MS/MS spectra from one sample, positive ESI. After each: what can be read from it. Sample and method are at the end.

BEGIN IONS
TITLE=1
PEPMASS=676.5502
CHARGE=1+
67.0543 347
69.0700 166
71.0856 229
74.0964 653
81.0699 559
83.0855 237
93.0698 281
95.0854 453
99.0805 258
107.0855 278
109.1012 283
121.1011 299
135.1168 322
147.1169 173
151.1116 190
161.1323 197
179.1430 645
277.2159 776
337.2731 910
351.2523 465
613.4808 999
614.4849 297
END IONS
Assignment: Formula candidates: C41H74NO6+ 0.89. If C41H74NO6+: peaks explained: 613.4808 C39H65O5+, 351.2523 C21H35O4+, 337.2731 C21H37O3+, 277.2159 C18H29O2+, 179.1430 C12H19O+, 161.1323 C12H17+, 151.1116 C10H15O+, 147.1169 C11H15+, 135.1168 C10H15+, 109.1012 C8H13+, 107.0855 C8H11+, 99.0805 C6H11O+, 95.0854 C7H11+, 93.0698 C7H9+, 83.0855 C6H11+, 81.0699 C6H9+, 71.0856 C5H11+, 69.0700 C5H9+, 67.0543 C5H7+. Elutes at 10.0 min.

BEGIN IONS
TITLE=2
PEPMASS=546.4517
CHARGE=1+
69.0700 321 C5H9+
81.0698 620 C6H9+
93.0699 414 C7H9+
95.0854 677 C7H11+
107.0855 371 C8H11+
109.1011 619 C8H13+
119.0854 430 C9H11+
121.1011 484
133.1010 544
135.1168 311 C10H15+
139.0753 599 C8H11O2+
147.1168 418 C11H15+
165.0908 221 C10H13O2+
175.1116 587 C12H15O+
189.1637 999 C14H21+
193.1227 240 C12H17O2+
231.1741 860 C16H23O+
249.1847 957 C16H25O2+
262.2520 245 C18H32N+
263.2596 219
483.4196 290 C33H55O2+ (loss of CH5NO2)
511.4138 691 C34H55O3+ (loss of H2O + NH3)
END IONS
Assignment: Ion formula C34H60NO4+; adduct and structure open. A better scan would help confirm this. Elutes at 10.0 min.

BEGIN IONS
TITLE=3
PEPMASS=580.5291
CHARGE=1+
56.0498 55 C3H6N+
60.0446 999 C2H6NO+
67.0543 100 C5H7+
69.0699 56 C5H9+
81.0698 149 C6H9+
83.0854 65 C6H11+
93.0699 53 C7H9+
95.0854 145 C7H11+
97.1012 46 C7H13+
109.1011 75 C8H13+
121.1010 49
252.2682 54 C17H34N+
264.2683 427 C18H34N+
265.2520 101 C18H33O+
270.2787 49 C17H36NO+
282.2788 515 C18H36NO+
300.2892 435 C18H38NO2+
318.2997 143 C18H40NO3+
544.5085 104 C36H66NO2+ (loss of 2 H2O)
562.5181 569 C36H68NO3+ (loss of H2O)
563.5214 130
580.5264 103 precursor
END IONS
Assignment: A weak lead: Cer 36:2;O3, C36H69NO4, [M+H]+. Elutes at 10.1 min.

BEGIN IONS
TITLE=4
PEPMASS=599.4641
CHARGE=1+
62.0602 24
67.0543 42 C5H7+
69.0699 22 C5H9+
81.0699 62 C6H9+
83.0854 18 C6H11+
93.0698 22 C7H9+
95.0855 58 C7H11+
107.0854 28 C8H11+
109.1011 38 C8H13+
121.1012 28
123.0440 23 C7H7O2+
133.1011 20
135.1169 19 C10H15+
196.1331 34
214.1434 18
306.2787 94
319.2238 66 C18H32NaO3+
320.2582 143
321.2396 244 C18H34NaO3+
322.2430 23
338.2694 24
599.4630 999 precursor
END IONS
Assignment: Ion formula probably C36H64NaO5+. Elutes at 10.0 min.

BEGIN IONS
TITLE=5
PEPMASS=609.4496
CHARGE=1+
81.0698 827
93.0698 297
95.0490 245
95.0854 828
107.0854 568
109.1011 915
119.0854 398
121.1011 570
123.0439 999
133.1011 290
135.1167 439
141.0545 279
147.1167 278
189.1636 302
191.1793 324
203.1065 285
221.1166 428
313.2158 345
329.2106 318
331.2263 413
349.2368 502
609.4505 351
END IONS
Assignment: Formula candidates: C39H61O5+ 0.90. If right, neutral C39H60O5, [M+H]+. If C39H61O5+: fragment formulas: 349.2368 C21H33O4+, 331.2263 C21H31O3+, 329.2106 C21H29O3+, 313.2158 C21H29O2+, 221.1166 C13H17O3+, 203.1065 C13H15O2+, 191.1793 C14H23+, 189.1636 C14H21+, 147.1167 C11H15+, 141.0545 C7H9O3+, 135.1167 C10H15+, 123.0439 C7H7O2+, 119.0854 C9H11+, 109.1011 C8H13+, 107.0854 C8H11+, 95.0854 C7H11+, 95.0490 C6H7O+, 93.0698 C7H9+, 81.0698 C6H9+. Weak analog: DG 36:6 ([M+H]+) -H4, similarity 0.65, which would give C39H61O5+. Elutes at 10.0 min.

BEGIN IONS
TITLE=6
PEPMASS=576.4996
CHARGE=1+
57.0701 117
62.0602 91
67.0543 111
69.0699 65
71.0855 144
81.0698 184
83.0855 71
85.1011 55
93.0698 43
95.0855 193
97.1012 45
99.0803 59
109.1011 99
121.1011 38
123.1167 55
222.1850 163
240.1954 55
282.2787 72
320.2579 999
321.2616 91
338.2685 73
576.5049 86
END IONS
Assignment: Small ions: 123.1167 C9H15+, 109.1011 C8H13+, 99.0803 C6H11O+, 95.0855 C7H11+, 85.1011 C6H13+, 83.0855 C6H11+, 81.0698 C6H9+, 71.0855 C5H11+, 69.0699 C5H9+, 67.0543 C5H7+, 62.0602 C2H8NO+, 57.0701 C4H9+. Formula candidates: C36H66NO4+ 0.44. Elutes at 10.1 min.

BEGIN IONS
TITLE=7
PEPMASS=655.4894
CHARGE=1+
67.0543 30 C5H7+
69.0699 22 C5H9+
81.0699 59 C6H9+
93.0699 22 C7H9+
95.0854 66 C7H11+
107.0855 30 C8H11+
109.1011 60 C8H13+
119.0855 131 C9H11+
120.0888 43
121.1010 30
123.0440 38 C7H7O2+
133.1012 18
135.1168 28 C10H15+
301.2141 25 C18H30NaO2+
319.2239 78 C18H32NaO3+
331.2258 23 C21H31O3+
337.2727 28 C21H37O3+
349.2370 26 C21H33O4+
375.2499 64 C21H36NaO4+
593.4561 19
611.4661 73
655.4894 999 precursor
END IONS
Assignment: Ion formula probably C39H68NaO6+. This ion alone may not settle the call. Elutes at 9.9 min.

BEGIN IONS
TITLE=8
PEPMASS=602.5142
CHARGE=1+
62.0602 386 C2H8NO+
67.0543 137 C5H7+
69.0699 117 C5H9+
71.0855 98 C5H11+
81.0699 217 C6H9+
83.0854 94 C6H11+
95.0855 241 C7H11+
97.1012 73 C7H13+
99.0804 68 C6H11O+
107.0855 76 C8H11+
109.1011 149 C8H13+
121.1013 88
222.1852 162 C14H24NO+
306.2788 806 C20H36NO+
307.2836 85
308.2944 467 C20H38NO+
320.2580 999 C20H34NO2+
321.2619 97
322.2736 610 C20H36NO2+
324.2890 72 C20H38NO2+
340.2851 105 C20H38NO3+
602.5195 152 precursor
END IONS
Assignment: Ion formula probably C38H68NO4+. A better scan would help confirm this. Elutes at 10.1 min.

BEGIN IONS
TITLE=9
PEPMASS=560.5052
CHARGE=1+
62.0602 313 C2H8NO+
67.0543 99 C5H7+
69.0699 45 C5H9+
81.0698 151 C6H9+
83.0854 46 C6H11+
93.0699 39
95.0855 141 C7H11+
97.1012 39
107.0855 41 C8H11+
109.1011 90 C8H13+
121.1011 48
123.1167 53 C9H15+
135.1167 42 C10H15+
149.1324 28
243.2106 32
261.2211 47 C18H29O+
262.2526 34
282.2788 101 C18H36NO+
304.2630 999 C20H34NO+
305.2676 103
322.2736 301 C20H36NO2+
323.2767 35
END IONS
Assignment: Ion formula probably C36H66NO3+. A better scan would help confirm this. Elutes at 10.0 min.

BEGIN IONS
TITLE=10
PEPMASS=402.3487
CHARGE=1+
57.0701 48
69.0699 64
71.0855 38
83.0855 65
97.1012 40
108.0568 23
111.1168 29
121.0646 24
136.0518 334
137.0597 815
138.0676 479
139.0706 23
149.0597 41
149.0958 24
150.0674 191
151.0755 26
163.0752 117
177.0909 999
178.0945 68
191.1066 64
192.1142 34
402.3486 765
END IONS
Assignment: Small ions: 137.0597 C8H9O2+, 83.0855 C6H11+, 69.0699 C5H9+. Elutes at 10.0 min.

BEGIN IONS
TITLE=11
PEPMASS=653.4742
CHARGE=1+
67.0543 16 C5H7+
69.0700 14 C5H9+
71.0855 10
79.0544 8
81.0699 33 C6H9+
83.0854 13 C6H11+
93.0699 14 C7H9+
95.0855 31 C7H11+
97.1013 8
107.0854 11 C8H11+
109.1012 26 C8H13+
119.0855 149 C9H11+
120.0892 8
121.1012 12
123.1171 8
135.1165 8
317.2085 248 C18H30NaO3+
318.2117 29
337.2728 26 C21H37O3+
373.2346 131 C21H34NaO4+
374.2376 18
653.4740 999 precursor
END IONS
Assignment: Ion formula probably C39H66NaO6+. Elutes at 9.9 min.

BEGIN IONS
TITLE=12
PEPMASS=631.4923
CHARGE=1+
67.0543 363 C5H7+
69.0699 310 C5H9+
79.0542 215 C6H7+
81.0698 571 C6H9+
83.0854 204 C6H11+
93.0698 366 C7H9+
95.0490 185 C6H7O+
95.0855 441 C7H11+
105.0699 219 C8H9+
107.0854 354 C8H11+
109.1012 323 C8H13+
121.1012 211
133.1010 262
135.1165 180 C10H15+
147.1167 231 C11H15+
151.1118 355 C10H15O+
161.1322 216 C12H17+
277.2160 999 C18H29O2+
337.2735 477 C21H37O3+
351.2517 221 C21H35O4+
491.3837 309
613.4800 659
END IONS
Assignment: Ion formula probably C39H67O6+. Elutes at 10.1 min.

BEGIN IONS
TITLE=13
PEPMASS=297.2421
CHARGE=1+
57.0702 73 C4H9+
67.0543 299 C5H7+
69.0699 162 C5H9+
71.0856 138 C5H11+
81.0699 440 C6H9+
83.0855 118 C6H11+
93.0698 103 C7H9+
95.0855 999 C7H11+
97.1011 132 C7H13+
99.0804 121 C6H11O+ (loss of C12H22O2)
107.0854 118 C8H11+ (loss of C10H22O3)
109.1012 298 C8H13+ (loss of C10H20O3)
113.0960 290 C7H13O+ (loss of C11H20O2)
121.1011 112
123.1168 161 C9H15+ (loss of C9H18O3)
135.1168 122 C10H15+ (loss of C8H18O3)
137.1325 76 C10H17+ (loss of C8H16O3)
147.1167 92 C11H15+ (loss of C7H18O3)
149.1326 99 C11H17+ (loss of C7H16O3)
256.2635 194
261.2213 64 C18H29O+ (loss of 2 H2O)
279.2316 225 C18H31O2+ (loss of H2O)
END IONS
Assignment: A weak lead: FA 18:1;O2, C18H34O4, [M+H-H2O]+. Elutes at 10.0 min.

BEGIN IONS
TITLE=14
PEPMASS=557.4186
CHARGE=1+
67.0543 144 C5H7+
81.0699 139 C6H9+
95.0491 108 C6H7O+
95.0855 123 C7H11+
105.0698 88 C8H9+
107.0854 115 C8H11+
109.1011 999 C8H13+
119.0855 129 C9H11+
123.0440 115 C7H7O2+
133.1011 127
141.0545 153 C7H9O3+
145.1010 147 C11H13+
147.1167 190 C11H15+
159.1166 87 C12H15+
187.1480 127 C14H19+
189.1637 159 C14H21+
221.1170 79 C13H17O3+
247.1326 126 C15H19O3+
273.1483 90 C17H21O3+
293.1898 96 C21H25O+
311.2001 187 C21H27O2+
329.2107 658 C21H29O3+
END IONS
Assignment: Ion formula probably C35H57O5+. Elutes at 10.0 min.

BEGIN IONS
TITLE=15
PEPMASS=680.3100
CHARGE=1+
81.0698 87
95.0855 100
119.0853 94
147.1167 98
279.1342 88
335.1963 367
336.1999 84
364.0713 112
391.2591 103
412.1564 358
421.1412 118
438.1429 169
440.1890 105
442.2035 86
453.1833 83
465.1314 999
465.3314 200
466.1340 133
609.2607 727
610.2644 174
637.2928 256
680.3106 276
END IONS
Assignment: Small ions: 147.1167 C11H15+, 119.0853 C9H11+, 95.0855 C7H11+, 81.0698 C6H9+. Elutes at 9.9 min.

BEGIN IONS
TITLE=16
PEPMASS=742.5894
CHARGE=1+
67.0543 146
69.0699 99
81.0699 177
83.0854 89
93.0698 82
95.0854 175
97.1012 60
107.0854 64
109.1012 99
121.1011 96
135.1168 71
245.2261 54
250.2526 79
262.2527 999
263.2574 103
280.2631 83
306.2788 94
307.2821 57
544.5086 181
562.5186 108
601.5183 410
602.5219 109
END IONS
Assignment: Small ions: 135.1168 C10H15+, 109.1012 C8H13+, 107.0854 C8H11+, 97.1012 C7H13+, 95.0854 C7H11+, 93.0698 C7H9+, 83.0854 C6H11+, 81.0699 C6H9+, 69.0699 C5H9+, 67.0543 C5H7+. Elutes at 10.0 min.

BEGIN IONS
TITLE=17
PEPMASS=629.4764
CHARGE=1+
67.0543 227 C5H7+
81.0699 496 C6H9+
95.0854 478 C7H11+
105.0699 253 C8H9+
107.0855 336 C8H11+
109.1011 999 C8H13+
119.0855 340 C9H11+
121.1011 331
123.0440 538 C7H7O2+
133.1011 273
135.1167 256 C10H15+
140.0705 249
141.0545 225 C7H9O3+
147.1167 366 C11H15+
189.1636 337 C14H21+
191.1794 205 C14H23+
221.1164 220 C13H17O3+
311.1999 213 C21H27O2+
329.2106 800 C21H29O3+
349.2361 250 C21H33O4+
489.3693 236
611.4661 325 C39H63O5+ (loss of H2O)
END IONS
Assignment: Ion formula probably C39H65O6+. A better scan would help confirm this. Elutes at 9.9 min.

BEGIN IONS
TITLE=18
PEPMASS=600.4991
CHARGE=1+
62.0596 165 C2H8NO+
67.0536 104 C5H7+
69.0692 71 C5H9+
81.0699 142 C6H9+
83.0855 51 C6H11+
93.0699 60 C7H9+
95.0855 128 C7H11+
107.0855 54 C8H11+
109.1012 91 C8H13+
121.1012 56
135.1169 45 C10H15+
147.1166 48 C11H15+
196.1332 221 C11H18NO2+
214.1437 147 C11H20NO3+
277.2163 60 C18H29O2+
306.2788 769 C20H36NO+
307.2844 74
320.2580 999 C20H34NO2+
321.2639 92
324.2892 58 C20H38NO2+
338.2688 217 C20H36NO3+
600.4983 181 precursor
END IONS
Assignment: Ion formula probably C38H66NO4+. This ion alone may not settle the call. Elutes at 9.9 min.

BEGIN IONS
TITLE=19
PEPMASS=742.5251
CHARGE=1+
67.0543 169 C5H7+
69.0699 109 C5H9+
81.0699 224 C6H9+
83.0855 105 C6H11+
93.0699 91 C7H9+
95.0855 217 C7H11+
97.1012 75 C7H13+
107.0855 70 C8H11+
109.1012 119 C8H13+
121.1011 105
123.1167 57 C9H15+
135.1168 75 C10H15+
250.2529 84 C17H32N+
262.2528 999 C18H32N+
263.2581 83
280.2633 89 C18H34NO+
306.2788 122 C20H36NO+
307.2822 76
544.5087 155 C36H66NO2+ (loss of C6H7NaO6)
562.5187 88 C36H68NO3+ (loss of C6H5NaO5)
601.5185 431 C39H69O4+ (loss of C3H4NNaO4)
602.5219 112
END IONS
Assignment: Ion formula probably C42H73NNaO8+. This ion alone may not settle the call. Elutes at 9.9 min.

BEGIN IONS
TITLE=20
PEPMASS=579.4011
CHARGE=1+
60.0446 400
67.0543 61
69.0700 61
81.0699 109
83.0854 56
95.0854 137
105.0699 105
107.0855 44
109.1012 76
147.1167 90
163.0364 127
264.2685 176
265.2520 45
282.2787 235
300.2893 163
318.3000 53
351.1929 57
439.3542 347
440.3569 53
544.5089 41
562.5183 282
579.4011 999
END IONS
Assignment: Ion formula probably C35H56NaO5+. This ion alone may not settle the call. Elutes at 10.0 min.

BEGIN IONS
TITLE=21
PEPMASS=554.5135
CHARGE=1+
57.0702 108 C4H9+
60.0446 999 C2H6NO+
67.0543 113 C5H7+
69.0698 99 C5H9+
71.0855 91 C5H11+
81.0699 203 C6H9+
83.0856 90 C6H11+
93.0700 54 C7H9+
95.0855 203 C7H11+
107.0855 62 C8H11+
109.1011 87 C8H13+
119.0854 53 C9H11+
121.1011 55
256.2639 185 C16H34NO+
262.2528 423 C18H32N+
280.2633 355 C18H34NO+
298.2738 325 C18H36NO2+
316.2845 119 C18H38NO3+
518.4932 105 C34H64NO2+ (loss of 2 H2O)
536.5037 541 C34H66NO3+ (loss of H2O)
537.5089 101
554.5140 152 precursor
END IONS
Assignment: A weak lead: Cer 34:1;O3, C34H67NO4, [M+H]+. Elutes at 10.1 min.

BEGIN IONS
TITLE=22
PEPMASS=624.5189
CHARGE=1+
62.0603 258
67.0543 410 C5H7+
69.0700 324 C5H9+
81.0699 747 C6H9+
93.0699 257 C7H9+
95.0855 716 C7H11+
107.0855 354 C8H11+
109.1012 626 C8H13+
119.0856 236 C9H11+
121.1012 424
123.1168 354 C9H15+
133.1012 234
135.1167 339 C10H15+
147.1167 264 C11H15+
149.1325 233 C11H17+
261.2215 437 C18H29O+
279.2315 590 C18H31O2+
304.2632 630 C20H34NO+
319.2241 999
344.2560 406
539.4450 291 C36H59O3+ (loss of CH11NO3)
557.4553 597 C36H61O4+ (loss of CH9NO2)
END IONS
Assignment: Ion formula C37H70NO6+; adduct and structure open. Elutes at 10.0 min.

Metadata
Species: Alternaria
Instrument: Q Exactive
Sample: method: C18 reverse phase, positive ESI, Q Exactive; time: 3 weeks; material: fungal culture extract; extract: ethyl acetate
Title: Chemical and Genetic Fungal Diversity
